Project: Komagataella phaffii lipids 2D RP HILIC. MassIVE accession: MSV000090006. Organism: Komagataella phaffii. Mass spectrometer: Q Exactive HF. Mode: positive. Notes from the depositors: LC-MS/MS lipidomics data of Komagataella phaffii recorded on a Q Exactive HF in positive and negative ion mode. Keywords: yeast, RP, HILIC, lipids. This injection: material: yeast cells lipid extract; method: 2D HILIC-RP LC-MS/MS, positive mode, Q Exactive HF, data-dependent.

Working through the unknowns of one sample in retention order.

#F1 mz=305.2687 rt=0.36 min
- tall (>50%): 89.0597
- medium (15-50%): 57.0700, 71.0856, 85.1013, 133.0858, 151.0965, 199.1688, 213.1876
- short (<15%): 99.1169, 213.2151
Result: Tentatively 2-[2-(2-undecoxyethoxy)ethoxy]ethanol, CCCCCCCCCCCOCCOCCOCCO or a related isomer (C17H36O4, [M+H]+). Class: Organooxygen compounds. (p = 0.52).
Structure candidates for C17H36O4 [M+H]+, most likely first: 2-[2-(2-undecoxyethoxy)ethoxy]ethanol, CCCCCCCCCCCOCCOCCOCCO: 0.50 | 2-[2-[2-(2-methyldecoxy)ethoxy]ethoxy]ethanol, CCCCCCCCC(C)COCCOCCOCCO: 0.04 | other: 0.46
Peaks: 151.0965 = C6H15O4+ (loss of C11H22) | 99.1169 = C7H15+ | 85.1013 = C6H13+ | 71.0856 = C5H11+ | 57.0700 = C4H9+

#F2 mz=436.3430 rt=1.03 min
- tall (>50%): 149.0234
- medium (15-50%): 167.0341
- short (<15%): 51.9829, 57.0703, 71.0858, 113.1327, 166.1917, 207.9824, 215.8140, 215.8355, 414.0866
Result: C26H46NO4+; most likely C26H42O4 as [M+NH4]+. No structure assigned. Class: Benzene and substituted derivatives. (p = 0.92).
Structure candidates for C26H42O4 [M+NH4]+, most likely first: Dinonyl phthalate, CCCCCCCCCOC(=O)c1ccccc1C(=O)OCCCCCCCCC: 0.11 | Octyl decyl phthalate, CCCCCCCCCCOC(=O)c1ccccc1C(=O)OCCCCCCCC: 0.05 | 1-O-heptyl 2-O-undecyl benzene-1,2-dicarboxylate, CCCCCCCCCCCOC(=O)c1ccccc1C(=O)OCCCCCCC: 0.04 | bis(2-ethylheptyl) benzene-1,2-dicarboxylate, CCCCCC(CC)COC(=O)c1ccccc1C(=O)OCC(CC)CCCCC: 0.03 | other: 0.77
Peaks: 167.0341 = C8H7O4+ | 149.0234 = C8H5O3+ | 71.0858 = C5H11+ | 57.0703 = C4H9+

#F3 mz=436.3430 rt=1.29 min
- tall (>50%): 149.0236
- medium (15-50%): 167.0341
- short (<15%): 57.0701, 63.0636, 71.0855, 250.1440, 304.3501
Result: C26H46NO4+; most likely C26H42O4 as [M+NH4]+. No structure assigned. (p = 0.93).
Structure candidates for C26H42O4 [M+NH4]+, most likely first: Dinonyl phthalate, CCCCCCCCCOC(=O)c1ccccc1C(=O)OCCCCCCCCC: 0.11 | Octyl decyl phthalate, CCCCCCCCCCOC(=O)c1ccccc1C(=O)OCCCCCCCC: 0.05 | 1-O-heptyl 2-O-undecyl benzene-1,2-dicarboxylate, CCCCCCCCCCCOC(=O)c1ccccc1C(=O)OCCCCCCC: 0.04 | bis(2-ethylheptyl) benzene-1,2-dicarboxylate, CCCCCC(CC)COC(=O)c1ccccc1C(=O)OCC(CC)CCCCC: 0.03 | other: 0.77
Peaks: 167.0341 = C8H7O4+ | 149.0236 = C8H5O3+ | 71.0855 = C5H11+ | 57.0701 = C4H9+

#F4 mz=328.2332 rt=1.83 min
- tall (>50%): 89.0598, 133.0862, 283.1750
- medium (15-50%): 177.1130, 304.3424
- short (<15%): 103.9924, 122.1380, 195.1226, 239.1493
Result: Tentatively CCOCCOCCOCCOCCOCCOCCO (C14H30O7, [M+NH4]+). Class: Organooxygen compounds. (p = 0.63).
Structure candidates for C14H30O7 [M+NH4]+, most likely first: CCOCCOCCOCCOCCOCCOCCO: 0.63 | other: 0.37
Peaks: 283.1750 = C12H27O7+ (loss of C2H7N) | 239.1493 = C10H23O6+ (loss of C4H11NO) | 195.1226 = C8H19O5+ (loss of C6H15NO2) | 177.1130 = C8H17O4+ (loss of C6H17NO3) | 133.0862 = C6H13O3+ (loss of C8H21NO4) | 89.0598 = C4H9O2+

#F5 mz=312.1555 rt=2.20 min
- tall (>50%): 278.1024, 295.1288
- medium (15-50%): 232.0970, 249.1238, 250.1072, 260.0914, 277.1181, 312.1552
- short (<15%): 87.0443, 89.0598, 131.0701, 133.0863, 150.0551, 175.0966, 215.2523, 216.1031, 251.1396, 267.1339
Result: C14H22N3O5+; most likely C14H18N2O5 as [M+NH4]+. No structure assigned. (p = 0.86).
Structure candidates for C14H18N2O5 [M+NH4]+, most likely first: NC(=O)CCC(C(=O)O)N1C(=O)C2C3CCC(C3)C2C1=O: 0.18 | NC(=O)C(CCC(=O)O)N1C(=O)C2C3CCC(C3)C2C1=O: 0.03 | other: 0.79
Peaks: 312.1552 = precursor | 295.1288 = C14H19N2O5+ (loss of NH3) | 277.1181 = C14H17N2O4+ (loss of H2O + NH3) | 267.1339 = C13H19N2O4+ (loss of CH3NO) | 251.1396 = C13H19N2O3+ (loss of CH3NO2) | 250.1072 = C13H16NO4+ (loss of CH6N2O) | 249.1238 = C13H17N2O3+ (loss of CH5NO2) | 232.0970 = C13H14NO3+ (loss of CH8N2O2) | 150.0551 = C8H8NO2+ (loss of C6H14N2O3) | 133.0863 = C6H13O3+ (loss of C8H9N3O2) | 89.0598 = C4H9O2+ | 87.0443 = C4H7O2+

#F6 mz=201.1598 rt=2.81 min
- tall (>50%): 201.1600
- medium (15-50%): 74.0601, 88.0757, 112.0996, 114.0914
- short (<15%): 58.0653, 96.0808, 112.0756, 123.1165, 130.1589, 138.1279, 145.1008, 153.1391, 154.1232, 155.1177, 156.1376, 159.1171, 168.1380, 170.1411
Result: Best ion formula, uncertain: C10H21N2O2+. (p = 0.51).
Peaks: 201.1600 = precursor | 156.1376 = C9H18NO+ (loss of CH3NO) | 155.1177 = C8H15N2O+ (loss of C2H6O) | 154.1232 = C9H16NO+ (loss of CH5NO) | 153.1391 = C9H17N2+ (loss of CH4O2) | 138.1279 = C9H16N+ (loss of CH5NO2) | 130.1589 = C8H20N+ (loss of C2HNO2) | 123.1165 = C9H15+ (loss of CH6N2O2) | 114.0914 = C6H12NO+ (loss of C4H9NO) | 112.0756 = C6H10NO+ (loss of C4H11NO) | 96.0808 = C6H10N+ (loss of C4H11NO2) | 88.0757 = C4H10NO+ (loss of C6H11NO) | 74.0601 = C3H8NO+ (loss of C7H13NO)

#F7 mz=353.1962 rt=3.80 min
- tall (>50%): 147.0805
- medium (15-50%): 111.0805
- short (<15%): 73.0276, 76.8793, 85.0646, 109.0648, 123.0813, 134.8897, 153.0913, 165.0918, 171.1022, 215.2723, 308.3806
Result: C19H29O6+; most likely C19H28O6 as [M+H]+. No structure assigned. (p = 0.89).
Peaks: 171.1022 = C9H15O3+ (loss of C10H14O3) | 165.0918 = C10H13O2+ (loss of C9H16O4) | 153.0913 = C9H13O2+ | 147.0805 = C10H11O+ | 111.0805 = C7H11O+ | 109.0648 = C7H9O+ | 85.0646 = C5H9O+

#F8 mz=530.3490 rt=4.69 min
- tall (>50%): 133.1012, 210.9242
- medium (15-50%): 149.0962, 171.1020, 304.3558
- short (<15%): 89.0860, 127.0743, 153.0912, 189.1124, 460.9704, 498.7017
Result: C31H48NO6+; most likely C31H44O6 as [M+NH4]+. No structure assigned. (p = 0.72).
Peaks: 189.1124 = C9H17O4+ | 171.1020 = C9H15O3+ | 153.0912 = C9H13O2+ | 149.0962 = C10H13O+ | 133.1012 = C10H13+
